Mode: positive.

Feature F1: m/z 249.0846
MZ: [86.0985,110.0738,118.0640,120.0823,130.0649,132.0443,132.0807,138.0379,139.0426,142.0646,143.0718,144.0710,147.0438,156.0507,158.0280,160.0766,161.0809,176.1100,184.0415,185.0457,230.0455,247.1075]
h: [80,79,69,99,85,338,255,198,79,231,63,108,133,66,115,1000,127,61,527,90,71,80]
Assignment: Tentatively PyroGlu-Pro, O=C1CCC(C(=O)N2CCCC2C(=O)O)N1 or a related isomer (C10H14N2O4, [M+Na]+). Another ion of the same compound would help confirm this. Estimated probability 0.54. RT 37 s.
Annotated peaks: m/z 118.0640 C6H9NNa+; m/z 130.0649 C9H8N+; m/z 132.0443 C8H6NO+; m/z 132.0807 C9H10N+; m/z 147.0438 C9H7O2+; m/z 160.0766 C10H10NO+

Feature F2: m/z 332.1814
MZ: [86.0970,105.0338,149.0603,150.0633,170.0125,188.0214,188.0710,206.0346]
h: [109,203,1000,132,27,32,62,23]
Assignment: Formula candidates: C14H26N3O6+ 0.85. The first would be C14H25N3O6 as [M+H]+. If C14H26N3O6+: assigned ions: 188.0710 C11H10NO2+, 149.0603 C9H9O2+, 105.0338 C7H5O+, 86.0970 C5H12N+. RT 53 s.

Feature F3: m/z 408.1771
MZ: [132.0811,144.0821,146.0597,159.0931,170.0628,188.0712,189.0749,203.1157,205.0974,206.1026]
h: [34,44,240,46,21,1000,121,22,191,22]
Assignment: Tentatively 1-beta-D-Glucopyranosyl-L-tryptophan, NC(Cc1cn(C2OC(CO)C(O)C(O)C2O)c2ccccc12)C(=O)O or a related isomer (C17H22N2O7, [M+CH3CN+H]+). Another ion of the same compound would help confirm this. Estimated probability 0.55. RT 54 s.
Annotated peaks: m/z 144.0821 C10H10N+; m/z 146.0597 C9H8NO+; m/z 159.0931 C10H11N2+; m/z 188.0712 C11H10NO2+; m/z 205.0974 C11H13N2O2+

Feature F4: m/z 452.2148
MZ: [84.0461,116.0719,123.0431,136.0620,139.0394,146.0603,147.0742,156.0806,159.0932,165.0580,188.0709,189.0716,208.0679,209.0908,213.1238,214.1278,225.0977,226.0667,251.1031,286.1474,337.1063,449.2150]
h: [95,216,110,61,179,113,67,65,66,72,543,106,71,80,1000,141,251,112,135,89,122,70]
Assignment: Small ions: 156.0806 C11H10N+, 116.0719 C5H10NO2+. RT 56 s.

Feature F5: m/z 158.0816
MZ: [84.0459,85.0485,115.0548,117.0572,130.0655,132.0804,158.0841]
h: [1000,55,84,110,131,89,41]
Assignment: No annotation. RT 61 s.

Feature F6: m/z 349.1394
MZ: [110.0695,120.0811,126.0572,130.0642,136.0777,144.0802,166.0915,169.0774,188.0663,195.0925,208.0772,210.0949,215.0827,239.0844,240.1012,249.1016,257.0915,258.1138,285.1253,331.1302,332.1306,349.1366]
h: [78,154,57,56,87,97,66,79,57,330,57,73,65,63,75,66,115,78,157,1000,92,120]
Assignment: Best ion formula, uncertain: C17H21N2O6+. Estimated probability 0.53. RT 75 s.
Annotated peaks: m/z 120.0811 C8H10N+; m/z 169.0774 C11H9N2+; m/z 195.0925 C13H11N2+; m/z 208.0772 C14H10NO+; m/z 215.0827 C12H11N2O2+; m/z 249.1016 C16H13N2O+; m/z 257.0915 C14H13N2O3+; m/z 258.1138 C15H16NO3+; m/z 285.1253 C16H17N2O3+; m/z 331.1302 C17H19N2O5+; m/z 349.1366 C17H21N2O6+ precursor

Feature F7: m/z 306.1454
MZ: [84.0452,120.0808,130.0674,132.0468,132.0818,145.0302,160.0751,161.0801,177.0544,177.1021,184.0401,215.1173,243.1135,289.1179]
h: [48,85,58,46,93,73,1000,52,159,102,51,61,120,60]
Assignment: Composition C15H20N3O4+; not identified further. RT 88 s.

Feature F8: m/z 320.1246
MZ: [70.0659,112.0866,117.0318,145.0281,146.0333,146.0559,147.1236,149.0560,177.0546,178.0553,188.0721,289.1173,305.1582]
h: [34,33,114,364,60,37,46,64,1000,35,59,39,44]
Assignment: Formula candidates: C15H18N3O5+ 0.87. The first would be C15H17N3O5 as [M+H]+. If C15H18N3O5+: main product ions: 188.0721 C11H10NO2+, 177.0546 C10H9O3+, 149.0560 C4H9N2O4+, 145.0281 C9H5O2+. RT 124 s.

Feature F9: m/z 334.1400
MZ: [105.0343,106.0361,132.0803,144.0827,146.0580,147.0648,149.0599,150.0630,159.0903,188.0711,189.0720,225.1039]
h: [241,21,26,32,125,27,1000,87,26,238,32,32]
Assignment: Formula candidates: C16H20N3O5+ 0.76. The first would be C16H19N3O5 as [M+H]+. If C16H20N3O5+: assigned ions: 188.0711 C11H10NO2+, 149.0599 C9H9O2+, 105.0343 C7H5O+. RT 158 s.

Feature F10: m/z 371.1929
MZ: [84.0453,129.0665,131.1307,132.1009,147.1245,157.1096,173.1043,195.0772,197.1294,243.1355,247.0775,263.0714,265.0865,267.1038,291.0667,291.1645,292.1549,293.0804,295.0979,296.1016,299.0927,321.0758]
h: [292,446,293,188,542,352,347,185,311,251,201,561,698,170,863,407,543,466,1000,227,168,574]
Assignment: Small ions: 147.1245 C5H15N4O+, 84.0453 C4H6NO+. RT 171 s.

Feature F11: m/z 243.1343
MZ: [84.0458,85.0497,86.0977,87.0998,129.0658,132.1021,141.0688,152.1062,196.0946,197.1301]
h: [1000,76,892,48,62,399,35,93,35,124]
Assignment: Composition C11H19N2O4+; not identified further. Estimated probability 1.00. RT 173 s.
Annotated peaks: m/z 86.0977 C5H12N+; m/z 129.0658 C5H9N2O2+; m/z 132.1021 C6H14NO2+; m/z 197.1301 C10H17N2O2+

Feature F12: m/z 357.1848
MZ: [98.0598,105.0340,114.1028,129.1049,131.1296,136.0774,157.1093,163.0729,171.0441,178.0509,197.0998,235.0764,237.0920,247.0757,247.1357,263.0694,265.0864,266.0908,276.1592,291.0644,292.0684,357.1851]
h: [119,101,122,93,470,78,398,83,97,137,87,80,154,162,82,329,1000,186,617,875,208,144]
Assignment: Small ions: 131.1296 C5H15N4+, 114.1028 C5H12N3+. RT 176 s.

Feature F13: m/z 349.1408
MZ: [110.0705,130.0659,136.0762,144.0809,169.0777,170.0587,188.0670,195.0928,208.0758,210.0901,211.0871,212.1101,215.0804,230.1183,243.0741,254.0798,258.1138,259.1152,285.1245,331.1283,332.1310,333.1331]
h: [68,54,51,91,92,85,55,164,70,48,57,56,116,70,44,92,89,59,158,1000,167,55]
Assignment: Precursor loses CH2O2 + H2O to 285.1245. Small ions: 144.0809 C10H10N+, 130.0659 C9H8N+. Formula candidates: C17H21N2O6+ 0.48. RT 182 s.

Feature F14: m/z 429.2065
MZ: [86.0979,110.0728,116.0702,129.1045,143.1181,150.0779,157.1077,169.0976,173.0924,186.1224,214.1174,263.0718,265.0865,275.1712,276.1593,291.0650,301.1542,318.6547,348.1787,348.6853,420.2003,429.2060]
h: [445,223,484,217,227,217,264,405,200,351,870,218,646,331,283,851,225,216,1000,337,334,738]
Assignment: Small ions: 173.0924 C7H13N2O3+, 116.0702 C5H10NO2+. Formula candidates: C19H30N6NaO2S+ 0.09. RT 188 s.

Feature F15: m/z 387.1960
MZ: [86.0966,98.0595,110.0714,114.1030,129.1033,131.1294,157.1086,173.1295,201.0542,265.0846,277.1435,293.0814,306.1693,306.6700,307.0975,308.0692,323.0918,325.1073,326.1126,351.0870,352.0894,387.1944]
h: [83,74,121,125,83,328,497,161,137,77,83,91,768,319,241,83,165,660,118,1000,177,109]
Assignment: Small ions: 157.1086 C6H13N4O+, 131.1294 C5H15N4+, 129.1033 C6H13N2O+, 110.0714 C5H8N3+, 86.0966 C5H12N+. RT 192 s.

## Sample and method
Source given for the study: food fermentation metagenome
Acquired on: maXis
Study design: Untargeted LC-MS/MS metabolomics of commercial and homemade fermented beverages and related liquid foods (beer, wine, kombucha, spirits, kefir and others) from the Global FoodOmics project. Samples differ by product type and there is no experimental intervention.
Preparation in this study: Ethanol extraction of fermented liquids; C18 reversed-phase UHPLC, Bruker maXis Impact, positive polarity LC-MS/MS.
Method: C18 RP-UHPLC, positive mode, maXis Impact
Extract: ethanol
Dataset: GFOP - Food - Plate3 fermentedLQ
